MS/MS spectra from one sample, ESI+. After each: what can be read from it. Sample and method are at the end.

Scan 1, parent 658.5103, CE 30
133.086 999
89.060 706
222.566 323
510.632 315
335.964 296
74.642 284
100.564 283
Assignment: C33H72NO11+; most likely C33H68O11 as [M+NH4]+. No structure assigned. RT = 509 s.
Structure candidates for C33H68O11 [M+NH4]+, most likely first: 0.18 C13-Alcohol-10-ethoxylate, CCCCCCCCCCCCCOCCOCCOCCOCCOCCOCCOCCOCCOCCOCCO | 0.82 none of these
Peaks: 89.060: C4H9O2+ | 133.086: C6H13O3+

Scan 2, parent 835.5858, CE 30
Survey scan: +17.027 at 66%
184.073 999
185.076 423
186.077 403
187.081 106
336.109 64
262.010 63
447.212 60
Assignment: Tentatively the lipid PC 36:2;O3 (C44H84NO11P, [M+H]+). The selected precursor is its M+1 isotope peak. RT = 509 s

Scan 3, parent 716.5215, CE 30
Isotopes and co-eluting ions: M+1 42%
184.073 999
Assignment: C39H75NO8P+; most likely C39H74NO8P as [M+H]+. No structure assigned. Class: Glycerophospholipids. A better scan would help confirm this. RT = 509 s.
Peaks: 184.073: C5H15NO4P+

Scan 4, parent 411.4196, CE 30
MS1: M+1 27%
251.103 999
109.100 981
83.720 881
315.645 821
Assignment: Composition C27H55O2+; not identified further. A better scan would help confirm this. Much of the strong signal is not assigned to this ion. RT = 509 s

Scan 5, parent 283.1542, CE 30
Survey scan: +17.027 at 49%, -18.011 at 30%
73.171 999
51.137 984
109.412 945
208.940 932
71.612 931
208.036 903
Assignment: Tentative composition C15H23O5+. A better scan would help confirm this. Much of the strong signal is not assigned to this ion. RT = 509 s

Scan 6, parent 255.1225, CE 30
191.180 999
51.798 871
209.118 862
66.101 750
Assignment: Tentative composition C13H19O5+. This ion alone may not settle the call. Much of the strong signal is not assigned to this ion. The spectrum may be mixed. RT = 509 s

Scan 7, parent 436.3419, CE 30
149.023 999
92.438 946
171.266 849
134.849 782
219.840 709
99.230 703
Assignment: Tentative composition C26H46NO4+. Much of the strong signal is not assigned to this ion. The spectrum may be mixed. RT = 509 s

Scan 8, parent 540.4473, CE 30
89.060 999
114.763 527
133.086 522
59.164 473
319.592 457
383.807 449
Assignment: Composition C28H62NO8+; not identified further. A better scan would help confirm this. Much of the strong signal is not assigned to this ion. RT = 510 s

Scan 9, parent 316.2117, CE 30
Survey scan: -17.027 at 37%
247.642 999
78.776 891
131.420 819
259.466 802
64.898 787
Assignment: Composition C16H30NO5+; not identified further. A better scan would help confirm this. Much of the strong signal is not assigned to this ion. RT = 510 s

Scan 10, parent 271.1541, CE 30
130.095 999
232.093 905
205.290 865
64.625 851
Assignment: Tentative composition C14H23O5+. This ion alone may not settle the call. Much of the strong signal is not assigned to this ion. The spectrum may be mixed. RT = 510 s

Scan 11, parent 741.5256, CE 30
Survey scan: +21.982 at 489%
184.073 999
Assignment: Composition C41H75NO8P+; not identified further. Class: Glycerophospholipids. The selected precursor is its M+1 isotope peak. RT = 510 s

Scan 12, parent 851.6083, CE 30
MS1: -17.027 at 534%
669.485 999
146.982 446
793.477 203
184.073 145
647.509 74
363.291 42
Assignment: Tentative composition C44H88N2O11P+. This ion alone may not settle the call. RT = 510 s

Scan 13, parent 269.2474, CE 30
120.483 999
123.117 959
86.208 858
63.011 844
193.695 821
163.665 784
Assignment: Tentative composition C17H33O2+. A better scan would help confirm this. Much of the strong signal is not assigned to this ion. The spectrum may be mixed. RT = 510 s

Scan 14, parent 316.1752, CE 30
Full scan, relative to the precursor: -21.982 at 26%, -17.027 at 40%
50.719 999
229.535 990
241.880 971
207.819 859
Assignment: Tentative composition C15H26NO6+. A better scan would help confirm this. Much of the strong signal is not assigned to this ion. RT = 511 s

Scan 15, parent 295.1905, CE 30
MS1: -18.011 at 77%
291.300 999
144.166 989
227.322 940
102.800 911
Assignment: Tentative composition C17H27O4+. A better scan would help confirm this. Much of the strong signal is not assigned to this ion. RT = 511 s

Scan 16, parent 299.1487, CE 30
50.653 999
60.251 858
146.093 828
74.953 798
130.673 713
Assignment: Tentative composition C15H23O6+. This ion alone may not settle the call. Much of the strong signal is not assigned to this ion. The spectrum may be mixed. RT = 511 s

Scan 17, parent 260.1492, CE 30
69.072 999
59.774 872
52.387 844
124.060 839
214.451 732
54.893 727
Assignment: Tentative composition C12H22NO5+. A better scan would help confirm this. Much of the strong signal is not assigned to this ion. RT = 511 s

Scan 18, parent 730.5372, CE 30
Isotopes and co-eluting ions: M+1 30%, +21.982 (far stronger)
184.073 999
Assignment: C40H77NO8P+; most likely C40H76NO8P as [M+H]+. No structure assigned. Class: Glycerophospholipids. RT = 511 s.
Peaks: 184.073: C5H15NO4P+

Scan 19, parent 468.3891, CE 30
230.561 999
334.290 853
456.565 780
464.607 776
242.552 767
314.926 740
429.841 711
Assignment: Tentative composition C24H54NO7+. A better scan would help confirm this. Much of the strong signal is not assigned to this ion. RT = 511 s

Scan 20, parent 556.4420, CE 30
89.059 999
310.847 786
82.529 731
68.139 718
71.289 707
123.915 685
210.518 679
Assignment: Tentative composition C28H62NO9+. Much of the strong signal is not assigned to this ion. RT = 511 s

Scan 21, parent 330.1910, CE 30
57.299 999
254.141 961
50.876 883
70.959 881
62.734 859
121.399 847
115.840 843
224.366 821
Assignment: Tentative composition C16H28NO6+. A better scan would help confirm this. Much of the strong signal is not assigned to this ion. The spectrum may be mixed. RT = 512 s

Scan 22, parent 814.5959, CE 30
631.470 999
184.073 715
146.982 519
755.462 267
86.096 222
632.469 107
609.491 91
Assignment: Tentative composition C45H85NO9P+. The spectrum may be mixed. RT = 512 s.
Peaks: 86.096: C5H12N+ | 184.073: C5H15NO4P+ | 631.470: C35H68O7P+ (loss of C10H17NO2)

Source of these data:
Organism or sample type: Caenorhabditis elegans
Mass spectrometer: Thermo Orbitrap ID-X Tribrid
This injection: time: day 1 adult; material: whole worms (day 1 adults); medium: NGM plates with OP50, 51 mM NaCl; genotype: wild type; method: positive mode lipidomics, C18; chromatography: Reversed phase; Thermo Accucore Vanquish C18+ UHPLC (100 x 2.1mm, 1.5um)
Dataset: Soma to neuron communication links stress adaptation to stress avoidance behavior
